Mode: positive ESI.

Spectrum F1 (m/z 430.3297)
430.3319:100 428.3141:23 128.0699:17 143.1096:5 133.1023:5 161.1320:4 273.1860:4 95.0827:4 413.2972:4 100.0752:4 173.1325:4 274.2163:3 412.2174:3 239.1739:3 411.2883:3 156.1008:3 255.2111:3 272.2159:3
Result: Ion formula probably C27H44NO3+. Elutes at 2.9 min.

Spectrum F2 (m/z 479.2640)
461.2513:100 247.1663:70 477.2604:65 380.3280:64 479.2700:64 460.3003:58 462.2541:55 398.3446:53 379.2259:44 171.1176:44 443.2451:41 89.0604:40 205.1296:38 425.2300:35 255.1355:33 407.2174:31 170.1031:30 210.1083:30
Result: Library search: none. No formula scored well. Losses from the precursor: H2O to 461.2513, 3 H2O to 425.2300. By mass alone: 170.1031 C6H12N5O+. Elutes at 2.7 min.

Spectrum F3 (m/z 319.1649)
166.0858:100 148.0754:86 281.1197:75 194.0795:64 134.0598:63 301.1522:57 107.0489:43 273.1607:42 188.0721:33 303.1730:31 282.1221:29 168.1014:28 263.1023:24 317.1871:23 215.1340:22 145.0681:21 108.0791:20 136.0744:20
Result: Ion C17H23N2O4+, likely [M+H]+ of C17H22N2O4; structure open. Elutes at 2.5 min.

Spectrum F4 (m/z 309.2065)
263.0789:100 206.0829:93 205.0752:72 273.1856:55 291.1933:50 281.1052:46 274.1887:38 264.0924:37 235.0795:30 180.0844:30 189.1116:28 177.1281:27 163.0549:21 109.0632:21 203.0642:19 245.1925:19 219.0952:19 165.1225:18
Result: Ion formula probably C18H29O4+. May be an in-source fragment. Much of the strong signal is not assigned to this ion. Elutes at 2.8 min.

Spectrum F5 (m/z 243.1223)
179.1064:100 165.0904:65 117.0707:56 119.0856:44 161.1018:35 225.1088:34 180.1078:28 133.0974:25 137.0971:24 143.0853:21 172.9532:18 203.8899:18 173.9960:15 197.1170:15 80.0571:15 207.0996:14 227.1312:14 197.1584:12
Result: Ion C12H19O5+, likely [M+H]+ of C12H18O5; structure open. Elutes at 1.0 min.

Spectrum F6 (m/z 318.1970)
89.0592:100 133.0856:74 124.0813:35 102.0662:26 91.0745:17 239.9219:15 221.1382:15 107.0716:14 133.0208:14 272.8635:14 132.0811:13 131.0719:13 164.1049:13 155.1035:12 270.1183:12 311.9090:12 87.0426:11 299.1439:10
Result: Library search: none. No formula scored well. By mass alone: 132.0811 C9H10N+, 91.0745 C4H11O2+, 89.0592 C4H9O2+. Commonly read as 89.0592 (polyethylene glycol unit), though other structures fit. Elutes at 1.7 min.

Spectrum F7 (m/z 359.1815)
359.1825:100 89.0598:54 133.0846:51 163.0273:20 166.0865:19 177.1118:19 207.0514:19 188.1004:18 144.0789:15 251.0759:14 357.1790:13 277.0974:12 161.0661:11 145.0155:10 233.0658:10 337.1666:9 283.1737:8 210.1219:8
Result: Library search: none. No formula scored well. By mass alone: 166.0865 C9H12NO2+, 89.0598 C4H9O2+. Commonly read as 89.0598 (polyethylene glycol unit), though other structures fit. Elutes at 2.2 min.

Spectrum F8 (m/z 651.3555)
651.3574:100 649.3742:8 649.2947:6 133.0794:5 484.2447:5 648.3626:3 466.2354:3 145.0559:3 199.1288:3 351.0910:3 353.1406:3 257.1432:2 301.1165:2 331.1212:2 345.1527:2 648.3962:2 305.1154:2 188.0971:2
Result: Composition C29H56NaO14+; not identified further. Another ion of the same compound would help confirm this. Elutes at 2.8 min.

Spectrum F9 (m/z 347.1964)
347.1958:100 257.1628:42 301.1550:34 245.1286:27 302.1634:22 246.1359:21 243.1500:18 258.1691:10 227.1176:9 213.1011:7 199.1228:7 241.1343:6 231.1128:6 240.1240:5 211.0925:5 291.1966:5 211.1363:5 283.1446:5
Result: Ion formula probably C19H27N2O4+. Estimated probability 0.50. Elutes at 2.8 min.
Peak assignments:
347.1958 precursor
302.1634 C17H22N2O3+•
301.1550 C17H21N2O3+ (loss of C2H6O)
283.1446 C17H19N2O2+ (loss of C2H8O2)
257.1628 C16H21N2O+ (loss of C3H6O3)
246.1359 C14H18N2O2+•
245.1286 C14H17N2O2+
243.1500 C15H19N2O+
241.1343 C15H17N2O+
240.1240 C15H16N2O+•
231.1128 C13H15N2O2+
227.1176 C14H15N2O+
213.1011 C13H13N2O+
199.1228 C13H15N2+

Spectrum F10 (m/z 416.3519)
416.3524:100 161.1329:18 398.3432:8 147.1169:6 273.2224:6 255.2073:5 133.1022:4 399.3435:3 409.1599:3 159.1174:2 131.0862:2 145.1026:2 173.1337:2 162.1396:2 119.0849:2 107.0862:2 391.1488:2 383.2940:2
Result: Composition C27H46NO2+; not identified further. This scan alone may not settle the call. Estimated probability 0.95. Elutes at 3.3 min.
Peak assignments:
416.3524 precursor
162.1396 C12H18+•
161.1329 C12H17+
159.1174 C12H15+
147.1169 C11H15+
131.0862 C10H11+
119.0849 C9H11+
107.0862 C8H11+

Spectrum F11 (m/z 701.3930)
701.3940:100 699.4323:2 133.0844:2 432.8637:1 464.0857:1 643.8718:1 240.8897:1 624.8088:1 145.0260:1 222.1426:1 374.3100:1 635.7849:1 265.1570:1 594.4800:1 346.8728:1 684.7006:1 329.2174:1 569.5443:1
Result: Composition C30H62NaO16+; not identified further. Another ion of the same compound would help confirm this. Elutes at 2.1 min.

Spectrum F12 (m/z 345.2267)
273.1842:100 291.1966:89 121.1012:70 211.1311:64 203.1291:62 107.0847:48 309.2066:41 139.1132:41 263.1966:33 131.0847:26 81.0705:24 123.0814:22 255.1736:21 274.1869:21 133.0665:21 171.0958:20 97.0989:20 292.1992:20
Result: Ion C18H33O6+, likely [M+H]+ of C18H32O6; structure open. Elutes at 2.8 min.

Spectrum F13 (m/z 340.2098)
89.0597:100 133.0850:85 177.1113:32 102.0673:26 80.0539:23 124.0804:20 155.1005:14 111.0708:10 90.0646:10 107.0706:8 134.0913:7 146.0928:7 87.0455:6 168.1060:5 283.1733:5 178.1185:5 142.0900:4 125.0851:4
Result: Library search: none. Ranked ion formulas (unconfirmed): C18H30NO5+ 0.14. By mass alone: 107.0706 C4H11O3+, 89.0597 C4H9O2+. Commonly read as 89.0597 (polyethylene glycol unit), though other structures fit. Elutes at 2.2 min.

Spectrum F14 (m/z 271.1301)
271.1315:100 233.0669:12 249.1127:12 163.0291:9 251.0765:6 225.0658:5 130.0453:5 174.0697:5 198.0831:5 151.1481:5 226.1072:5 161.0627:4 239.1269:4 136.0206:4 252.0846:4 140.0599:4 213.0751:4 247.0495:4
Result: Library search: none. No formula scored well. Losses from the precursor: CH3NO to 226.1072. By mass alone: 151.1481 C11H19+. Elutes at 0.8 min.

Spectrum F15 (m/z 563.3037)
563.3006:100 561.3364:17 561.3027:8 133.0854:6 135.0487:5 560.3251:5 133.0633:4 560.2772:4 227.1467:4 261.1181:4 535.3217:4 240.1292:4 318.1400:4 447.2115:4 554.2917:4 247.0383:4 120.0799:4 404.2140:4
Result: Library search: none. No formula scored well. By mass alone: 120.0799 C8H10N+. Commonly read as 120.0799 (phenylalanine immonium), though other structures fit. Elutes at 2.7 min.

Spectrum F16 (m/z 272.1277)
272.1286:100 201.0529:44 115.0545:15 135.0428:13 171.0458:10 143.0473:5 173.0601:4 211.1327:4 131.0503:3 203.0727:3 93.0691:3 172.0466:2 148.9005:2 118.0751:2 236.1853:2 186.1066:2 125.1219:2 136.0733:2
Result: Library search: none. No formula scored well. By mass alone: 115.0545 C9H7+, 93.0691 C7H9+. Elutes at 3.3 min.

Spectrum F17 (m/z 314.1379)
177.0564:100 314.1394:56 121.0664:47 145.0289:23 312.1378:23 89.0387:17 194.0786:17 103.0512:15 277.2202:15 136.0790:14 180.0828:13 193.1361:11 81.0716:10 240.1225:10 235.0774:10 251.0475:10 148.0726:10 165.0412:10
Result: [M+H]+ of C18H19NO4; probably feruloyltyramine, COc1cc(C=CC(=O)NCCc2ccc(O)cc2)ccc1O or a near isomer. Elutes at 2.8 min.

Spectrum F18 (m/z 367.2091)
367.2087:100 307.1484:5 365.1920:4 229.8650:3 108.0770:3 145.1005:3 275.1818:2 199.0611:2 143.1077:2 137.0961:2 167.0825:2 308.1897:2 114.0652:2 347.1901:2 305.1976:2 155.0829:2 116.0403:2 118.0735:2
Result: Composition C18H32NaO6+; not identified further. Another ion of the same compound would help confirm this. Elutes at 2.8 min.

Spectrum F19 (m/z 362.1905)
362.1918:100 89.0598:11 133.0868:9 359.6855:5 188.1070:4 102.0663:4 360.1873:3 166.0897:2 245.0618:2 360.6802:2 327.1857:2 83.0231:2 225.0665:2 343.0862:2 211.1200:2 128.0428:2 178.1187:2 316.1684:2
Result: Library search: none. No formula scored well. By mass alone: 89.0598 C4H9O2+, 83.0231 C3H3N2O+. Commonly read as 89.0598 (polyethylene glycol unit), though other structures fit. Elutes at 2.2 min.

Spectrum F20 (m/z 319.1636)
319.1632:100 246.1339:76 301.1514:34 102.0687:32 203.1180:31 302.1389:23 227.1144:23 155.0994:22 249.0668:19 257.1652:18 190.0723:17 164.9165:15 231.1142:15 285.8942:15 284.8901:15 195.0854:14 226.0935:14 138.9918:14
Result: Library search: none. No formula scored well. Losses from the precursor: H2O to 301.1514. Elutes at 1.1 min.

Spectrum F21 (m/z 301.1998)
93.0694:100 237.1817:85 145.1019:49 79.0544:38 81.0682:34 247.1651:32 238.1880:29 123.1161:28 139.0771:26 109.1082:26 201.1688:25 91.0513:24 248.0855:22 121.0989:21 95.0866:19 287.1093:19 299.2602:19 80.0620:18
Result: Ion formula probably C16H29O5+. This scan alone may not settle the call. Elutes at 3.0 min.

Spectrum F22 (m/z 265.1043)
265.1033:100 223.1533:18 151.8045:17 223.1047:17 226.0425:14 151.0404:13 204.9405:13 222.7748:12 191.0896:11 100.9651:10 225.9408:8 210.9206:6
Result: Composition C12H18NaO5+; not identified further. Another ion of the same compound would help confirm this. Elutes at 1.0 min.

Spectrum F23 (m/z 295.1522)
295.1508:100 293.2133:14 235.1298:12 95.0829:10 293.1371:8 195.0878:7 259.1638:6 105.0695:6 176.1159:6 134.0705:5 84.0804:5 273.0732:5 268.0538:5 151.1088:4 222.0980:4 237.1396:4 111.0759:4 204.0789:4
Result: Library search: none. No formula scored well. Losses from the precursor: C2H4O2 to 235.1298. By mass alone: 134.0705 C7H8N3+, 105.0695 C8H9+, 84.0804 C5H10N+. Commonly read as 84.0804 (lysine or pipecolate immonium), though other structures fit. Elutes at 2.9 min.

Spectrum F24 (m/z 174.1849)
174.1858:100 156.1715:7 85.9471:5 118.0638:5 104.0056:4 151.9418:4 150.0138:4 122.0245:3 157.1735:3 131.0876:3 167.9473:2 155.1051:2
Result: Ion formula probably C10H24NO+. This scan alone may not settle the call. Elutes at 2.4 min.

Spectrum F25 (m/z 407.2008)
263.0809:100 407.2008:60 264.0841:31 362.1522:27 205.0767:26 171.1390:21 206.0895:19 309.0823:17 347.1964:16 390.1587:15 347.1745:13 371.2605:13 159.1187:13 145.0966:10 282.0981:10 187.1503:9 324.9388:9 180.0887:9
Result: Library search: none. No formula scored well. By mass alone: 145.0966 C6H13N2O2+. Elutes at 3.3 min.

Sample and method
Organism: Homo sapiens
Acquired on: maXis
Method: maXis QTOF LC-MS
Project: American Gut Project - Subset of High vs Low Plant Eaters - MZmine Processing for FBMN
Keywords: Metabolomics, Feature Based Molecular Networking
